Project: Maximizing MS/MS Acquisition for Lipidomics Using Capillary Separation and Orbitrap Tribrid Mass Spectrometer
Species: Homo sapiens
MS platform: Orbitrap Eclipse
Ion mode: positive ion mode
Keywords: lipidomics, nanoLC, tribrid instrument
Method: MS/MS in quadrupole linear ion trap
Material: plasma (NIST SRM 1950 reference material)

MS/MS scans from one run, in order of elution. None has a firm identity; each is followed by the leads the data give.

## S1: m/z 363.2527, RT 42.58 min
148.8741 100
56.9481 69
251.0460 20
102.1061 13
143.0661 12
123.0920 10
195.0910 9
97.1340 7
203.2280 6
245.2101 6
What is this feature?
Best ion formula, uncertain: C22H35O4+. Much of the strong signal is not assigned to this ion.

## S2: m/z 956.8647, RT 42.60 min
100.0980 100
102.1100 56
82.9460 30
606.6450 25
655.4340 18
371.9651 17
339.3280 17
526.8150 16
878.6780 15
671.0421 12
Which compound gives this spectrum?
Best ion formula, uncertain: C61H114NO6+.

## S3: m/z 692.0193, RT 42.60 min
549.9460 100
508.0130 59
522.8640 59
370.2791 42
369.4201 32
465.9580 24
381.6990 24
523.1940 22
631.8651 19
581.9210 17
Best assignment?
Likely inorganic or metal-containing ion. Confidence 0.65.

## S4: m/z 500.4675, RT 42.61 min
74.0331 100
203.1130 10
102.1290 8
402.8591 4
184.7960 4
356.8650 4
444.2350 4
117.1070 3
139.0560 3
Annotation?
Best ion formula, uncertain: C30H62NO4+. Much of the strong signal is not assigned to this ion.

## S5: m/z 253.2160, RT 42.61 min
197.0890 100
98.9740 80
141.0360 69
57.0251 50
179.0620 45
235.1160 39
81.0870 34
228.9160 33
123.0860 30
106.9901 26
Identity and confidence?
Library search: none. Formula: undetermined.

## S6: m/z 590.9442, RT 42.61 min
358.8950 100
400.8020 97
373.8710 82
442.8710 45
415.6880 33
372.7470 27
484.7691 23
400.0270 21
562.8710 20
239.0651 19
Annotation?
Likely inorganic or metal-containing ion. Confidence 0.65.

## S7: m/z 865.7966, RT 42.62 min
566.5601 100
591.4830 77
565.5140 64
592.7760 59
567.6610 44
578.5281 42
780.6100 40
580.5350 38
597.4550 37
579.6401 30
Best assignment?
Best ion formula, uncertain: C53H105N2O6+. This ion alone may not settle the call.

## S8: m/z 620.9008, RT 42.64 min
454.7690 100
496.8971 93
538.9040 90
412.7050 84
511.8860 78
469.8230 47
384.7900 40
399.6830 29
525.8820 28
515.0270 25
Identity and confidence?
Likely inorganic or metal-containing ion. Confidence 0.65.

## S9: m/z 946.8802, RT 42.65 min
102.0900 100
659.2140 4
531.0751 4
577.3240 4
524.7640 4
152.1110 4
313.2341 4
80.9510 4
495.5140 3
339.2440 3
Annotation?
Best ion formula, uncertain: C60H116NO6+.

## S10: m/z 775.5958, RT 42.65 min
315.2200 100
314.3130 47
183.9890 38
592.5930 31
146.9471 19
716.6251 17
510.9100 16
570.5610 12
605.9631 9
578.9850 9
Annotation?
Peaks explained: 570.5610 C39H72NO+, 146.9471 C3O5P+. Best ion formula, uncertain: C42H84N2O8P+.

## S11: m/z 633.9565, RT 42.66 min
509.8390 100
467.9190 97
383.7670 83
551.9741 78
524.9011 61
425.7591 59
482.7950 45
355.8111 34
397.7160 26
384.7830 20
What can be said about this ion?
Likely inorganic or metal-containing ion. Confidence 0.65.

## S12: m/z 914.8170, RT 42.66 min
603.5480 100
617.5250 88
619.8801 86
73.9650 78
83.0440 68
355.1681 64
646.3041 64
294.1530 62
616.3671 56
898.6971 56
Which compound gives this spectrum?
Best ion formula, uncertain: C58H108NO6+. Much of the strong signal is not assigned to this ion.

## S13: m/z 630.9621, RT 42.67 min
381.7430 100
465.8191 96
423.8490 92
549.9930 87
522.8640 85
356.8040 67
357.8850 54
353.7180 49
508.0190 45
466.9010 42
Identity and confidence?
Likely inorganic or metal-containing ion. Confidence 0.65.

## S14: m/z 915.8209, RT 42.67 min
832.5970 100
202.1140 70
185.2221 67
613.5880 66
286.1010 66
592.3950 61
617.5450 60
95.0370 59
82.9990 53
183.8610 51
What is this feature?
Best ion formula, uncertain: C58H108NO6+. What was isolated is the M+1 isotope of that ion.

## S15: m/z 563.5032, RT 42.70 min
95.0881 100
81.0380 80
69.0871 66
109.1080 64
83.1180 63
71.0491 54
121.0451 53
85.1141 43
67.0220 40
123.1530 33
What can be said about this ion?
Best ion formula, uncertain: C36H67O4+. Much of the strong signal is not assigned to this ion.

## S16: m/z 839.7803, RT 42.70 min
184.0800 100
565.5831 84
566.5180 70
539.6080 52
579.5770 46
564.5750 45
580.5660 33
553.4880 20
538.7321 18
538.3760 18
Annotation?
Best ion formula, uncertain: C51H103N2O6+. This ion alone may not settle the call.

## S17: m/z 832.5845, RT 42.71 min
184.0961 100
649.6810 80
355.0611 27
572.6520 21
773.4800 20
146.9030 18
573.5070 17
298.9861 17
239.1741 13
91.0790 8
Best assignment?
A weak lead: PC 40:7, C48H82NO8P, [M+H]+.

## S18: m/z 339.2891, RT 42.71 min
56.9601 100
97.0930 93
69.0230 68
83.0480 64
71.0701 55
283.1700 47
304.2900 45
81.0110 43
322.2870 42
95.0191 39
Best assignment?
Best ion formula, uncertain: C21H39O3+. Much of the strong signal is not assigned to this ion.

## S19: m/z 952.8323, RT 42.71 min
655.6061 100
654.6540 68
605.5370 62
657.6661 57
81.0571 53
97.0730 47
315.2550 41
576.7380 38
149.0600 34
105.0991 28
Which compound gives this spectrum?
Fragments: 654.6540 C45H84NO+, 149.0600 C9H9O2+. Ion formula C61H110NO6+; adduct and structure open.

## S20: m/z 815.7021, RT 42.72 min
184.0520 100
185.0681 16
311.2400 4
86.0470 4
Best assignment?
Likely formula C47H95N2O6P ([M+H]+, ion C47H96N2O6P+). This scan alone may not settle the call. Confidence 0.83.

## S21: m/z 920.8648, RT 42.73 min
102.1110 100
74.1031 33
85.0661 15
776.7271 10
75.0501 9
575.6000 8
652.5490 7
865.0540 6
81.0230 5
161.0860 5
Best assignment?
Best ion formula, uncertain: C58H114NO6+. Much of the strong signal is not assigned to this ion.

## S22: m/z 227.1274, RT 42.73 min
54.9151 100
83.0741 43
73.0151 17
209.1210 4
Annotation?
Best ion formula, uncertain: C12H19O4+. This scan alone may not settle the call. Much of the strong signal is not assigned to this ion.

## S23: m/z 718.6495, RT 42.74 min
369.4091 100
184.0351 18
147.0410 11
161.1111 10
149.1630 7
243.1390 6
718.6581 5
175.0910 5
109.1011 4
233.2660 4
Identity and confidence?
Probably CE 22:4, C49H80O2, as [M+NH4]+. This scan alone may not settle the call. Confidence 0.75.

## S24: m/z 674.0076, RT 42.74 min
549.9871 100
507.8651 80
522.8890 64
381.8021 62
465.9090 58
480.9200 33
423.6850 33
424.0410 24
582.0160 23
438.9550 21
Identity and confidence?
Likely inorganic or metal-containing ion. Confidence 0.65.

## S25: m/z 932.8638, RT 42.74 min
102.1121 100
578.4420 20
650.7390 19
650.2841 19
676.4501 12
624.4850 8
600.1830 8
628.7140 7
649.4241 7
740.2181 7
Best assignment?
Best ion formula, uncertain: C59H114NO6+.

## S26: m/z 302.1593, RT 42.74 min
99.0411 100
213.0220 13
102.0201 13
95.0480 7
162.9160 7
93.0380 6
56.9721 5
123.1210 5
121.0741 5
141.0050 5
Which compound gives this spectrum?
Ion formula C14H24NO6+; adduct and structure open. This scan alone may not settle the call. Much of the strong signal is not assigned to this ion.

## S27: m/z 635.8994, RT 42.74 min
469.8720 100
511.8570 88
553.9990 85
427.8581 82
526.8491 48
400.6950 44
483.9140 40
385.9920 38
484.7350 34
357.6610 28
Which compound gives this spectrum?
Likely inorganic or metal-containing ion. Confidence 0.65.

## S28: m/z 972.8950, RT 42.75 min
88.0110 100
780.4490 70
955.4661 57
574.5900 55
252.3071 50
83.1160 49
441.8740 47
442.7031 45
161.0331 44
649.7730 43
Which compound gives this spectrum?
Best ion formula, uncertain: C62H118NO6+. Much of the strong signal is not assigned to this ion.

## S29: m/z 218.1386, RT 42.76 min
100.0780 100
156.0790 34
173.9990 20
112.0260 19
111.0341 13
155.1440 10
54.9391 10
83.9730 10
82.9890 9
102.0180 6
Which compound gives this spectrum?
Best ion formula, uncertain: C10H20NO4+. Much of the strong signal is not assigned to this ion.

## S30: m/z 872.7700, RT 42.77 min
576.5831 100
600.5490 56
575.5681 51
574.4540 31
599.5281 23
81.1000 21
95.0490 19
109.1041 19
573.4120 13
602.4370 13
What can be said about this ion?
Best ion formula, uncertain: C55H102NO6+.

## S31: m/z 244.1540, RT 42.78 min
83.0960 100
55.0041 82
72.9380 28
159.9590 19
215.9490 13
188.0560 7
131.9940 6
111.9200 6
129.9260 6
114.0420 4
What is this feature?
Best ion formula, uncertain: C12H22NO4+. This scan alone may not settle the call. Much of the strong signal is not assigned to this ion.

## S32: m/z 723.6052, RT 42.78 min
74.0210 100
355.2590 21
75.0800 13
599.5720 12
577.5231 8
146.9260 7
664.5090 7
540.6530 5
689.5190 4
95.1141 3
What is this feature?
Ion formula C49H80NaO2+; adduct and structure open. This ion alone may not settle the call.

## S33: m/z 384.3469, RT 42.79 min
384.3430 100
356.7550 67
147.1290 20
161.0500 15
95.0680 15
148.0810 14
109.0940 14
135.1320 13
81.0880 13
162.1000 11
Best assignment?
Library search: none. Formula: undetermined.

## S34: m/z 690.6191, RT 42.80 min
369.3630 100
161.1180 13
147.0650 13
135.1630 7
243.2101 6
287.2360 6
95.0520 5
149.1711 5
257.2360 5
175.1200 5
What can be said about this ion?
Peaks explained: 287.2360 C20H31O+, 243.2101 C18H27+. Best ion formula, uncertain: C47H80NO2+.
